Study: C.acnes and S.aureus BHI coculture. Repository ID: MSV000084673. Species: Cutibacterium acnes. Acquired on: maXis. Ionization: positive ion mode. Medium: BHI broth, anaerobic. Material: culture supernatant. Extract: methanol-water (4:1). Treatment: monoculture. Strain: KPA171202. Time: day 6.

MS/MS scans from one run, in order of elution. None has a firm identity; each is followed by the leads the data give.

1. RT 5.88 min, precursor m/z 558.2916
strong (>30%): 183.076 [C8H11N2O3+] 229.155 [C11H21N2O3+]
medium (5-30%): 155.081 [C7H11N2O2+] 183.150 184.080 217.133 [C13H17N2O+] 230.157 302.149 [C16H20N3O3+] 330.144 [C17H20N3O4+]
weak (<5%): 120.079 185.090 215.138 [C10H19N2O3+] 245.112 303.152
Identity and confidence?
Ion C28H40N5O7+, likely [M+H]+ of C28H39N5O7; structure open. Confidence 0.76.

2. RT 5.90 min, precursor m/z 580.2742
strong (>30%): 467.189 580.274 [precursor]
medium (5-30%): 183.148 [C10H19N2O+] 229.153 324.132 352.125 [C17H19N3NaO4+] 370.134 466.204 [C22H29N5NaO5+] 468.194
weak (<5%): 215.137 217.135 230.115 [C12H17NNaO2+] 244.127 [C8H19N3NaO4+] 263.137
What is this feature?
Ion C28H39N5NaO7+, likely [M+Na]+ of C28H39N5O7; structure open. Likely class: Polypeptides. Confidence 0.84.
Ranked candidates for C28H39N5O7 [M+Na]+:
  CCC(C)C(NC(=O)C1CCCN1C(=O)C(Cc1ccccc1)NC(=O)C(C)NC(=O)C1CCC(=O)N1)C(=O)O (in silico) 0.15
  CC(C)CC(NC(=O)C1CCCN1C(=O)C(Cc1ccccc1)NC(=O)C(C)NC(=O)C1CCC(=O)N1)C(=O)O (in silico) 0.06
  something else 0.79

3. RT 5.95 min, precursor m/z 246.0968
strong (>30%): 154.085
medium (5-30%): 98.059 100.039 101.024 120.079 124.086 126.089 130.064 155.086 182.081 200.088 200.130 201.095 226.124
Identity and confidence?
Precursor loses CH2O2 + H2O to 182.081, C6H10O4 to 100.039. Tentative formulas, best first: C10H16NO6+, score 0.95. Top candidate: [M+H]+ of C10H15NO6. If C10H16NO6+: assigned ions: 182.081 C9H12NO3+, 154.085 C8H12NO2+, 130.064 C9H8N+, 100.039 C4H6NO2+, 98.059 C5H8NO+.

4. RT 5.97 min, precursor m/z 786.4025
strong (>30%): 227.102 344.181
medium (5-30%): 199.107 [C9H15N2O3+] 215.138 [C10H19N2O3+] 217.133 [C13H17N2O+] 229.118 229.154 [C11H21N2O3+] 245.125 247.128 [C10H19N2O5+] 296.159 326.170 345.184 588.300 [C29H42N5O8+] 589.306
What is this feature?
Ion C38H56N7O11+, likely [M+H]+ of C38H55N7O11; structure open. Confidence 0.80.

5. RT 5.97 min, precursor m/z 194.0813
strong (>30%): 103.054 [C8H7+ loss of C2H5NO3] 120.080 [C8H10N+ loss of C2H2O3]
medium (5-30%): 105.069 [C8H9+ loss of C2H3NO3] 121.083
weak (<5%): 118.065 134.084 135.045 135.089 153.102 177.139
What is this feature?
Tentatively N-Formyl-phenylalanine, O=CNC(Cc1ccccc1)C(=O)O (C10H11NO3, [M+H]+). Likely class: Carboxylic acids and derivatives. Confidence 0.68.
Ranked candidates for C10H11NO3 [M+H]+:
  N-Formyl-phenylalanine, O=CNC(Cc1ccccc1)C(=O)O 0.68
  (2-formamido-1-phenylethyl) formate, O=CNCC(OC=O)c1ccccc1 0.03
  something else 0.29

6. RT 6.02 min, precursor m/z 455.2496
strong (>30%): 153.101 [C8H13N2O+] 169.134 [C9H17N2O+] 215.138 [C10H19N2O3+]
medium (5-30%): 112.112 [C7H14N+] 141.137 [C8H17N2+] 156.101 [C8H14NO2+] 181.097 [C9H13N2O2+] 185.127 [C9H17N2O2+] 195.111 [C10H15N2O2+] 197.127 [C10H17N2O2+] 213.125 [C13H15N3+•] 216.142 241.118 [C11H17N2O4+] 298.176 [C16H26O5+•]
Identity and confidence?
Best ion formula, uncertain: C21H35N4O7+. Confidence 0.66.

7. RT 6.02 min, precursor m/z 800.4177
strong (>30%): 227.103 344.180
medium (5-30%): 199.108 [C9H15N2O3+] 217.133 [C13H17N2O+] 229.119 [C11H13N6+] 229.154 [C11H21N2O3+] 245.124 [C9H17N4O4+] 247.128 310.176 326.171 345.185 491.250 588.301 [C29H42N5O8+] 589.306
What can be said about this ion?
Ion C39H58N7O11+, likely [M+H]+ of C39H57N7O11; structure open. Confidence 0.82.

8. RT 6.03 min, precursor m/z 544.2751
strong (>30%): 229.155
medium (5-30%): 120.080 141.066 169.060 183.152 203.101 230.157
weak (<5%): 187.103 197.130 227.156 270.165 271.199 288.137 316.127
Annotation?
Ion C27H38N5O7+, likely [M+H]+ of C27H37N5O7; structure open.

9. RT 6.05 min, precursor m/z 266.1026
strong (>30%): 120.080 [C8H10N+] 202.085 [C12H12NO2+ loss of CH2O2 + H2O]
medium (5-30%): 101.023 [C4H5O3+] 103.054 [C8H7+] 107.050 [C7H7O+] 156.082 157.069 184.077 203.088 223.102
weak (<5%): 137.038 138.054 174.095 222.117
Best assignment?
Tentatively N-succinyl-phenylalanine, O=C(O)CCC(=O)NC(Cc1ccccc1)C(=O)O (C13H15NO5, [M+H]+). Likely class: Carboxylic acids and derivatives. Confidence 0.67.
Ranked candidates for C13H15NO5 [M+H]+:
  N-succinyl-phenylalanine, O=C(O)CCC(=O)NC(Cc1ccccc1)C(=O)O 0.67
  something else 0.33

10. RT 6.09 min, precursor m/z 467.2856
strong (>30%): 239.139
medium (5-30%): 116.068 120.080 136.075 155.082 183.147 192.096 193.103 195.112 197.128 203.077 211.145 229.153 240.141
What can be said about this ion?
Low-mass fragments fit 136.075 C8H10NO+, 120.080 C8H10N+.

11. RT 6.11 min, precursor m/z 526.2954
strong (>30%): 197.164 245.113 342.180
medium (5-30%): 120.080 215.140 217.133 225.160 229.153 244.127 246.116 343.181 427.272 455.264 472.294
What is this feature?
Low-mass fragments fit 120.080 C8H10N+.

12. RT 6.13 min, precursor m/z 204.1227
strong (>30%): 112.111 [C7H14N+ loss of C2H4O4] 158.117 [C8H16NO2+ loss of CH2O2]
medium (5-30%): 102.052 105.068 113.118 114.056 116.068 117.058 118.063 129.071 143.075 144.085 145.053 146.061
Identity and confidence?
The ion is C9H18NO4+. Likely class: Carboxylic acids and derivatives. This scan alone may not settle the call. Confidence 0.98.

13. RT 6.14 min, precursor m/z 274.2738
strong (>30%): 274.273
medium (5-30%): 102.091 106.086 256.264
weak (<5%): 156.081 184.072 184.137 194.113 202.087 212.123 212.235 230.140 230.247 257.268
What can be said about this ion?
The ion is C16H36NO2+.

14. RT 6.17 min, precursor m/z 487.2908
strong (>30%): 132.080 [C9H10N+] 188.143 [C13H18N+] 215.138 [C10H19N2O3+] 229.135 245.164 [C15H21N2O+] 273.158 [C16H21N2O2+] 374.205 [C20H28N3O4+]
medium (5-30%): 105.068 197.127 [C10H17N2O2+] 229.098 231.124 [C12H15N4O+] 244.131 [C13H16N4O+•] 257.125 [C12H19NO5+•] 444.351
Which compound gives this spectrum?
Ion C26H39N4O5+, likely [M+H]+ of C26H38N4O5; structure open. This scan alone may not settle the call. Confidence 0.73.

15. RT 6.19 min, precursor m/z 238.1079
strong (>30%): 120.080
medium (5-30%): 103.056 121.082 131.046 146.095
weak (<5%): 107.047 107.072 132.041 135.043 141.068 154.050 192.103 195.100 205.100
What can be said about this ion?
Low-mass fragments fit 146.095 C10H12N+, 120.080 C8H10N+. Tentative formulas, best first: C12H16NO4+, score 0.39.
